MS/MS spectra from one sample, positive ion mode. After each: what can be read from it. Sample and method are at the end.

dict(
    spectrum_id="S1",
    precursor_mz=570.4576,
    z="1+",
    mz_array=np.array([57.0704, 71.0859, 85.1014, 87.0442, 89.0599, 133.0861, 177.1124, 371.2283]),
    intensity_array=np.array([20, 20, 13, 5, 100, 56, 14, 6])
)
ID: [M+NH4]+ of C29H60O9; a weak lead is CCCCCCCCCCCCCOCCOCCOCCOCCOCCOCCOCCOCCO or something close to it. Class: Organooxygen compounds. (p = 0.52). Observed at 7.4 min.
Peak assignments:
- 57.0704 = C4H9+
- 71.0859 = C5H11+
- 85.1014 = C6H13+
- 87.0442 = C4H7O2+
- 89.0599 = C4H9O2+
- 133.0861 = C6H13O3+
- 177.1124 = C8H17O4+
- 371.2283 = C16H35O9+
Ranked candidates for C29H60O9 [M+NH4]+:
- CCCCCCCCCCCCCOCCOCCOCCOCCOCCOCCOCCOCCO, p=0.41
- CC(C)CCCCCCCCCCOCCOCCOCCOCCOCCOCCOCCOCCO, p=0.10
- other, p=0.49

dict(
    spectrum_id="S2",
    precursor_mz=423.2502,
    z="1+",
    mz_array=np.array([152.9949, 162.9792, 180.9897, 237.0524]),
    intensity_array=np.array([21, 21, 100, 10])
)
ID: Tentatively dibutyl 2-dibutoxyphosphorylbutanedioate, CCCCOC(=O)CC(C(=O)OCCCC)P(=O)(OCCCC)OCCCC (C20H39O7P, [M+H]+). Class: Organic phosphonic acids and derivatives. (p = 0.63). Observed at 7.3 min.
Peak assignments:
- 152.9949 = C3H6O5P+
- 162.9792 = C4H4O5P+
- 180.9897 = C4H6O6P+
- 237.0524 = C8H14O6P+
Ranked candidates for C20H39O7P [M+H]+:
- dibutyl 2-dibutoxyphosphorylbutanedioate, CCCCOC(=O)CC(C(=O)OCCCC)P(=O)(OCCCC)OCCCC, p=0.63
- other, p=0.37

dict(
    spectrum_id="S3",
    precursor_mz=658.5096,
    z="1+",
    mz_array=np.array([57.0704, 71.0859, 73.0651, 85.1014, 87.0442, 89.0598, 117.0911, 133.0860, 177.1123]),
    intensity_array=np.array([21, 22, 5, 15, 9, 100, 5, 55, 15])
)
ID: [M+NH4]+ of C33H68O11; a weak lead is C13-Alcohol-10-ethoxylate, CCCCCCCCCCCCCOCCOCCOCCOCCOCCOCCOCCOCCOCCOCCO or something close to it. Class: Organooxygen compounds. (p = 0.53). Observed at 7.4 min.
Peak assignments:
- 57.0704 = C4H9+
- 71.0859 = C5H11+
- 73.0651 = C4H9O+
- 85.1014 = C6H13+
- 87.0442 = C4H7O2+
- 89.0598 = C4H9O2+
- 117.0911 = C6H13O2+
- 133.0860 = C6H13O3+
- 177.1123 = C8H17O4+
Ranked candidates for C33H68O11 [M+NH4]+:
- C13-Alcohol-10-ethoxylate, CCCCCCCCCCCCCOCCOCCOCCOCCOCCOCCOCCOCCOCCOCCO, p=0.38
- CC(C)CCCCCCCCCCOCCOCCOCCOCCOCCOCCOCCOCCOCCOCCO, p=0.04
- other, p=0.58

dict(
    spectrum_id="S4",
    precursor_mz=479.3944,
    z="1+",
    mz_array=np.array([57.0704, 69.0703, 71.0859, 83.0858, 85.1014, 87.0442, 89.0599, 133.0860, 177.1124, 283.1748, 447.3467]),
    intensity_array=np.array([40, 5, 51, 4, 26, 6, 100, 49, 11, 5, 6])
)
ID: [M+H]+ of C26H54O7; a weak lead is 3,6,9,12,15,18-Hexaoxadotriacontan-1-ol, CCCCCCCCCCCCCCOCCOCCOCCOCCOCCOCCO or something close to it. Class: Organooxygen compounds. (p = 0.67). Observed at 7.6 min.
Peak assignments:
- 57.0704 = C4H9+
- 69.0703 = C5H9+
- 71.0859 = C5H11+
- 83.0858 = C6H11+
- 85.1014 = C6H13+
- 87.0442 = C4H7O2+
- 283.1748 = C12H27O7+
Ranked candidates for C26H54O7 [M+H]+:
- 3,6,9,12,15,18-Hexaoxadotriacontan-1-ol, CCCCCCCCCCCCCCOCCOCCOCCOCCOCCOCCO, p=0.67
- other, p=0.33

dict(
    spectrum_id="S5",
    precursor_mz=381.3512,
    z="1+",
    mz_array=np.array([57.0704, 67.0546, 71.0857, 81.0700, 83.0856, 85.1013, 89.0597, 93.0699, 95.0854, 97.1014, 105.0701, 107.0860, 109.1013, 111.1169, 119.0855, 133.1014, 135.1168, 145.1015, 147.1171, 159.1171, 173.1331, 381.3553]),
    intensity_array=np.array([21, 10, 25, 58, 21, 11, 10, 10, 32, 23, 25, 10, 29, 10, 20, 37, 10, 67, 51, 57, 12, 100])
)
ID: Candidate ion formulas, none certain: C28H45+ 0.88. Assuming C28H45+: fragments: 173.1331 C13H17+, 159.1171 C12H15+, 147.1171 C11H15+, 145.1015 C11H13+, 135.1168 C10H15+, 133.1014 C10H13+, 119.0855 C9H11+, 111.1169 C8H15+, 109.1013 C8H13+, 107.0860 C8H11+, 105.0701 C8H9+, 97.1014 C7H13+, 95.0854 C7H11+, 93.0699 C7H9+, 85.1013 C6H13+, 83.0856 C6H11+, 81.0700 C6H9+, 71.0857 C5H11+, 67.0546 C5H7+, 57.0704 C4H9+. Observed at 7.4 min.

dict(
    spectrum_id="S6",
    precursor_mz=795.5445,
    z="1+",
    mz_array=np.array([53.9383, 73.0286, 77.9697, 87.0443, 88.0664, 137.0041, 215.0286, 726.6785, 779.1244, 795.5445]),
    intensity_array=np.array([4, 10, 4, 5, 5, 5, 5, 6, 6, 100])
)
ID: Tentative composition C39H80NaO14+. This ion alone may not settle the call. Observed at 7.3 min.

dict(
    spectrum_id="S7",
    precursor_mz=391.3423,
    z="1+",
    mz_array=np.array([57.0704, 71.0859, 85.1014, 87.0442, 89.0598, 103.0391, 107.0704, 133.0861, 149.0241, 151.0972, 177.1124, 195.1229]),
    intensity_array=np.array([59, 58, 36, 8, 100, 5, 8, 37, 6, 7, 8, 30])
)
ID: [M+H]+ of C22H46O5; a weak lead is 2-[2-[2-(2-tetradecoxyethoxy)ethoxy]ethoxy]ethanol, CCCCCCCCCCCCCCOCCOCCOCCOCCO or something close to it. (p = 0.65). Observed at 7.5 min.
Peak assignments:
- 57.0704 = C4H9+
- 71.0859 = C5H11+
- 85.1014 = C6H13+
- 87.0442 = C4H7O2+
- 103.0391 = C4H7O3+
- 107.0704 = C4H11O3+
- 151.0972 = C6H15O4+
- 195.1229 = C8H19O5+
Ranked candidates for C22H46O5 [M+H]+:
- 2-[2-[2-(2-tetradecoxyethoxy)ethoxy]ethoxy]ethanol, CCCCCCCCCCCCCCOCCOCCOCCOCCO, p=0.65
- other, p=0.35

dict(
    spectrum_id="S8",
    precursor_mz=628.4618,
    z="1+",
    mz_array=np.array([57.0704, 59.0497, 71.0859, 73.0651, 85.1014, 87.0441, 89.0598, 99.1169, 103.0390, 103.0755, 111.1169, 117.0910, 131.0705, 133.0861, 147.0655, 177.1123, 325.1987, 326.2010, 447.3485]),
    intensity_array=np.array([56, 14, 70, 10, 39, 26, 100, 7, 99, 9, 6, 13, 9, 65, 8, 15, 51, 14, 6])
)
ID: [M+NH4]+ of C31H62O11; a weak lead is CCCCCCCCCCCCCOCCOCCOCCOCCOCCOCCOCCOCCOCC(=O)O or something close to it. Class: Carboxylic acids and derivatives. (p = 0.57). Observed at 7.2 min.
Peak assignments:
- 57.0704 = C4H9+
- 59.0497 = C3H7O+
- 71.0859 = C5H11+
- 73.0651 = C4H9O+
- 85.1014 = C6H13+
- 87.0441 = C4H7O2+
- 89.0598 = C4H9O2+
- 99.1169 = C7H15+
- 103.0390 = C4H7O3+
- 103.0755 = C5H11O2+
- 111.1169 = C8H15+
- 117.0910 = C6H13O2+
- 131.0705 = C6H11O3+
- 133.0861 = C6H13O3+
- 147.0655 = C6H11O4+
- 177.1123 = C8H17O4+
Ranked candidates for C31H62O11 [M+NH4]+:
- CCCCCCCCCCCCCOCCOCCOCCOCCOCCOCCOCCOCCOCC(=O)O, p=0.57
- other, p=0.43

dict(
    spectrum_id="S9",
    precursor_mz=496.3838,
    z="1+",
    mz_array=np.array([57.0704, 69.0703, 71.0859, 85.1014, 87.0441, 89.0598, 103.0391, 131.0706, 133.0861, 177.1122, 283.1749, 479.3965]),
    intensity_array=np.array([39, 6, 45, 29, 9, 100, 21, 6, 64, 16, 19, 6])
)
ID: C25H54NO8+; most likely C25H50O8 as [M+NH4]+. No structure assigned. Class: Carboxylic acids and derivatives. (p = 0.88). Observed at 7.4 min.
Peak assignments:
- 57.0704 = C4H9+
- 69.0703 = C5H9+
- 71.0859 = C5H11+
- 85.1014 = C6H13+
- 87.0441 = C4H7O2+
- 89.0598 = C4H9O2+
- 103.0391 = C4H7O3+
- 131.0706 = C6H11O3+
- 133.0861 = C6H13O3+
- 177.1122 = C8H17O4+
- 283.1749 = C12H27O7+
Ranked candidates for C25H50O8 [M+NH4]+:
- CCCCCCCCCCCCOCCOCCOCCOCCOCCOCCOC=O (in silico), p=0.18
- other, p=0.82

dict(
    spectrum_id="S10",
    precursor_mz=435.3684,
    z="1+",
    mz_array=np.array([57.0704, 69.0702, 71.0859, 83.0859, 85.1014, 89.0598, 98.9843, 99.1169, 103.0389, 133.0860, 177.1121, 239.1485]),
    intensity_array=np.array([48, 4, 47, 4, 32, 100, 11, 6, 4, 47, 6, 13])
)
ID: [M+H]+ of C24H50O6; a weak lead is CCCCCCCCCCCCCCOCCOCCOCCOCCOCCO or something close to it. (p = 0.54). Observed at 7.5 min.
Peak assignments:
- 57.0704 = C4H9+
- 69.0702 = C5H9+
- 71.0859 = C5H11+
- 83.0859 = C6H11+
- 85.1014 = C6H13+
- 99.1169 = C7H15+
- 103.0389 = C4H7O3+
- 239.1485 = C10H23O6+
Ranked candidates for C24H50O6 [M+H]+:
- CCCCCCCCCCCCCCOCCOCCOCCOCCOCCO, p=0.54
- other, p=0.46

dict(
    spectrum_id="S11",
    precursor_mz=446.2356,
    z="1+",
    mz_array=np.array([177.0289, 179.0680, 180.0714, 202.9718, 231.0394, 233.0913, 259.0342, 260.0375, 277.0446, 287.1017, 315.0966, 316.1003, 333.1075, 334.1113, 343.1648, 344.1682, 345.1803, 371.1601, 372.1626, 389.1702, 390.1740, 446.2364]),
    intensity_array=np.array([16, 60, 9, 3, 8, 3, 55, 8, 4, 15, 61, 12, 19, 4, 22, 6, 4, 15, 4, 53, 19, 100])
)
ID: C20H39NaO7P+; most likely C20H39O7P as [M+Na]+. No structure assigned. What was isolated is the M+1 isotope of that ion. (p = 0.86). Observed at 7.3 min.

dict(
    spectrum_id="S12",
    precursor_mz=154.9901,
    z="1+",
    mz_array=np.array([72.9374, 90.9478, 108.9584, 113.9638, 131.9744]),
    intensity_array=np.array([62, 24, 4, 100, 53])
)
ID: Reads as inorganic or metal-containing ion. (p = 0.80). Observed at 7.5 min.

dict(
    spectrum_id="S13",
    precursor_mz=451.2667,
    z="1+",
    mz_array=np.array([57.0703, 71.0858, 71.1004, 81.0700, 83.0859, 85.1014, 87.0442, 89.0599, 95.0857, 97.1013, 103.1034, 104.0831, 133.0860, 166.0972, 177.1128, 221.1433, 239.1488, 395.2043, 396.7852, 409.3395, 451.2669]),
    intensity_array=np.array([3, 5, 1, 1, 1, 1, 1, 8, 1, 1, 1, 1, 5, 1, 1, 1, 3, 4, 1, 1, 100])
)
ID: Tentative composition C23H40NaO7+. This ion alone may not settle the call. (p = 0.61). Observed at 7.5 min.
Peak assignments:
- 57.0703 = C4H9+
- 71.0858 = C5H11+
- 81.0700 = C6H9+
- 83.0859 = C6H11+
- 85.1014 = C6H13+
- 87.0442 = C4H7O2+
- 89.0599 = C4H9O2+
- 95.0857 = C7H11+
- 97.1013 = C7H13+
- 133.0860 = C6H13O3+
- 177.1128 = C8H17O4+
- 239.1488 = C10H23O6+
- 395.2043 = C19H32NaO7+ (C4H8 lost)
- 451.2669 = C23H40NaO7+ precursor

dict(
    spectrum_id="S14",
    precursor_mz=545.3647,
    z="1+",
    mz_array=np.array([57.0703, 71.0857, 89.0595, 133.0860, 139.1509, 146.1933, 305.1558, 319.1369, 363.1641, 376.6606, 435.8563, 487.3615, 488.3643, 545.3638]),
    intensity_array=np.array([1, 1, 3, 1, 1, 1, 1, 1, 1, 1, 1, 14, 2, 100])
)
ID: [M+Na]+ of C27H54O9; a weak lead is CCCCCCCCCCCCCOCCOCCOCCOCCOCCOCCOCC(=O)O or something close to it. (p = 0.70). Observed at 7.2 min.
Peak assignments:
- 57.0703 = C4H9+
- 71.0857 = C5H11+
- 89.0595 = C4H9O2+
- 133.0860 = C6H13O3+
- 319.1369 = C12H24NaO8+
- 363.1641 = C14H28NaO9+
- 545.3638 = C27H54NaO9+ precursor
Ranked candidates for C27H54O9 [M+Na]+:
- CCCCCCCCCCCCCOCCOCCOCCOCCOCCOCCOCC(=O)O, p=0.70
- other, p=0.30

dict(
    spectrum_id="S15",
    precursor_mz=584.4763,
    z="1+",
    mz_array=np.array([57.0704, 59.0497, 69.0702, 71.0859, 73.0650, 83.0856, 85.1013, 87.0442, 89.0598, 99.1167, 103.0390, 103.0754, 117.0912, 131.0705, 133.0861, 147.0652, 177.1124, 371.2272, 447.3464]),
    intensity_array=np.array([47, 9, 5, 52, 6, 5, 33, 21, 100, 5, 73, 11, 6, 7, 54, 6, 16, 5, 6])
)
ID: [M+NH4]+ of C30H62O9; a weak lead is CCCCCCCCCCCCCCOCCOCCOCCOCCOCCOCCOCCOCCO or something close to it. (p = 0.51). Observed at 7.3 min.
Peak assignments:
- 57.0704 = C4H9+
- 59.0497 = C3H7O+
- 69.0702 = C5H9+
- 71.0859 = C5H11+
- 73.0650 = C4H9O+
- 83.0856 = C6H11+
- 85.1013 = C6H13+
- 87.0442 = C4H7O2+
- 89.0598 = C4H9O2+
- 99.1167 = C7H15+
- 103.0390 = C4H7O3+
- 103.0754 = C5H11O2+
- 117.0912 = C6H13O2+
- 131.0705 = C6H11O3+
- 133.0861 = C6H13O3+
- 147.0652 = C6H11O4+
- 177.1124 = C8H17O4+
- 371.2272 = C16H35O9+
Ranked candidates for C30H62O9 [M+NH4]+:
- CCCCCCCCCCCCCCOCCOCCOCCOCCOCCOCCOCCOCCO, p=0.51
- other, p=0.49

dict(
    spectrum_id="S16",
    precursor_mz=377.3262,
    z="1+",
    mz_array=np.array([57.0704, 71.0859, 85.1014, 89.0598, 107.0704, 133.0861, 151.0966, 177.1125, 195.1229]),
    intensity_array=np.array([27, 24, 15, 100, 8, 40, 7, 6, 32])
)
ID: [M+H]+ of C21H44O5; a weak lead is 2-[2-[2-(2-tridecoxyethoxy)ethoxy]ethoxy]ethanol, CCCCCCCCCCCCCOCCOCCOCCOCCO or something close to it. Class: Organooxygen compounds. (p = 0.58). Observed at 7.5 min.
Peak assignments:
- 57.0704 = C4H9+
- 71.0859 = C5H11+
- 85.1014 = C6H13+
- 107.0704 = C4H11O3+
- 151.0966 = C6H15O4+
- 195.1229 = C8H19O5+
Ranked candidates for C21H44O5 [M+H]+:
- 2-[2-[2-(2-tridecoxyethoxy)ethoxy]ethoxy]ethanol, CCCCCCCCCCCCCOCCOCCOCCOCCO, p=0.58
- other, p=0.42

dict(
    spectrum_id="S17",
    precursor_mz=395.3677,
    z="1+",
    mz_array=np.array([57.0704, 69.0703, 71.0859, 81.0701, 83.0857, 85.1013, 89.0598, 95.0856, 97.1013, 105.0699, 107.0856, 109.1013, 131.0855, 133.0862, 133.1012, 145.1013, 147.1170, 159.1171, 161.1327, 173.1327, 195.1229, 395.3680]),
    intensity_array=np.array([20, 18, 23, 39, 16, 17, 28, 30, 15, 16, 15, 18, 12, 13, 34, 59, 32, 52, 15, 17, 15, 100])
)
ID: C29H47+; most likely C29H50O2 as [M+H-2H2O]+. No structure assigned. Class: Steroids and steroid derivatives. (p = 0.86). Observed at 7.6 min.
Peak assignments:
- 57.0704 = C4H9+
- 69.0703 = C5H9+
- 71.0859 = C5H11+
- 81.0701 = C6H9+
- 83.0857 = C6H11+
- 85.1013 = C6H13+
- 95.0856 = C7H11+
- 97.1013 = C7H13+
- 105.0699 = C8H9+
- 107.0856 = C8H11+
- 109.1013 = C8H13+
- 131.0855 = C10H11+
- 133.1012 = C10H13+
- 145.1013 = C11H13+
- 147.1170 = C11H15+
- 159.1171 = C12H15+
- 161.1327 = C12H17+
- 173.1327 = C13H17+
- 395.3680 = C29H47+ precursor

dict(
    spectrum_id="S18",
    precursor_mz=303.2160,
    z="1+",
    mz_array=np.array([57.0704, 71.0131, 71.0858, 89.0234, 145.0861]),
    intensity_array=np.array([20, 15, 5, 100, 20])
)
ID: Tentatively dibutyl 2-butoxybutanedioate, CCCCOC(=O)CC(OCCCC)C(=O)OCCCC (C16H30O5, [M+H]+). (p = 0.60). Observed at 7.2 min.
Peak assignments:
- 57.0704 = C4H9+
- 71.0131 = C3H3O2+
- 71.0858 = C5H11+
- 89.0234 = C3H5O3+
- 145.0861 = C7H13O3+
Ranked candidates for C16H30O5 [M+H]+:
- dibutyl 2-butoxybutanedioate, CCCCOC(=O)CC(OCCCC)C(=O)OCCCC, p=0.60
- bis(2-methylpropyl) 2-(2-methylpropoxy)butanedioate, CC(C)COC(=O)CC(OCC(C)C)C(=O)OCC(C)C, p=0.09
- other, p=0.31

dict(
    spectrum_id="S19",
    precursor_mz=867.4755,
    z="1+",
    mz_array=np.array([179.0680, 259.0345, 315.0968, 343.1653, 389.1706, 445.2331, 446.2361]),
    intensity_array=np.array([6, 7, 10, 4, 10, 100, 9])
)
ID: Tentative composition C40H78NaO14P2+. (p = 0.73). Observed at 7.3 min.
Peak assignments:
- 179.0680 = C8H12NaO3+
- 259.0345 = C8H13NaO6P+
- 315.0968 = C12H21NaO6P+
- 343.1653 = C15H29NaO5P+
- 389.1706 = C16H31NaO7P+
- 445.2331 = C20H39NaO7P+

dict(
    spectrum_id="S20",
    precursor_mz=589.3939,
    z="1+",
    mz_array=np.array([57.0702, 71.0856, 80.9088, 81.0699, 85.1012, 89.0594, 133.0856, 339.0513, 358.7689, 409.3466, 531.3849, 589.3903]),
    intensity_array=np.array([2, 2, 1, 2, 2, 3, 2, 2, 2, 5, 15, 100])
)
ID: C29H58NaO10+; most likely C29H58O10 as [M+Na]+. No structure assigned. Observed at 7.3 min.

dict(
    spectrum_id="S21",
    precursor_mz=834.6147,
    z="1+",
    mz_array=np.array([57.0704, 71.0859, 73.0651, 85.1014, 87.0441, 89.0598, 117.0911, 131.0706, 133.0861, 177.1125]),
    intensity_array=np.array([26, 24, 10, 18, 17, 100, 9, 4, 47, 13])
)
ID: C41H88NO15+; most likely C41H84O15 as [M+NH4]+. No structure assigned. Class: Organooxygen compounds. (p = 0.83). Observed at 7.3 min.
Peak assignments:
- 57.0704 = C4H9+
- 71.0859 = C5H11+
- 73.0651 = C4H9O+
- 85.1014 = C6H13+
- 87.0441 = C4H7O2+
- 89.0598 = C4H9O2+
- 117.0911 = C6H13O2+
- 131.0706 = C6H11O3+
- 133.0861 = C6H13O3+
- 177.1125 = C8H17O4+
Ranked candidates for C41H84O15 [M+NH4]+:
- CCCCCCCCCCCCCOCCOCCOCCOCCOCCOCCOCCOCCOCCOCCOCCOCCOCCOCCO, p=0.28
- CC(C)CCCCCCCCCCOCCOCCOCCOCCOCCOCCOCCOCCOCCOCCOCCOCCOCCOCCO, p=0.06
- other, p=0.66

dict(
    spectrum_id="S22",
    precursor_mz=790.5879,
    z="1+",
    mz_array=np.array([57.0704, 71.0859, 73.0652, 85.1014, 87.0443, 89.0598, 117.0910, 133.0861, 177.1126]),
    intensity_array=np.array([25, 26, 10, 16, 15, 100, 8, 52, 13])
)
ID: C39H84NO14+; most likely C39H80O14 as [M+NH4]+. No structure assigned. Class: Organooxygen compounds. (p = 0.90). Observed at 7.4 min.
Peak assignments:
- 57.0704 = C4H9+
- 71.0859 = C5H11+
- 73.0652 = C4H9O+
- 85.1014 = C6H13+
- 87.0443 = C4H7O2+
- 89.0598 = C4H9O2+
- 117.0910 = C6H13O2+
- 133.0861 = C6H13O3+
- 177.1126 = C8H17O4+
Ranked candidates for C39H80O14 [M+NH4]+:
- CCCCCCCCCCCCCOCCOCCOCCOCCOCCOCCOCCOCCOCCOCCOCCOCCOCCO, p=0.26
- CC(C)CCCCCCCCCCOCCOCCOCCOCCOCCOCCOCCOCCOCCOCCOCCOCCOCCO, p=0.05
- other, p=0.69

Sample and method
Source: Homo sapiens
Acquired on: Q Exactive
Sample: swab type: S2; method: C18 RP-UHPLC Q Exactive positive; material: feces; extract: 50% methanol
Project: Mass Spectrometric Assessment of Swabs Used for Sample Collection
Keywords: Swab, metabolomics, GNPS, feces
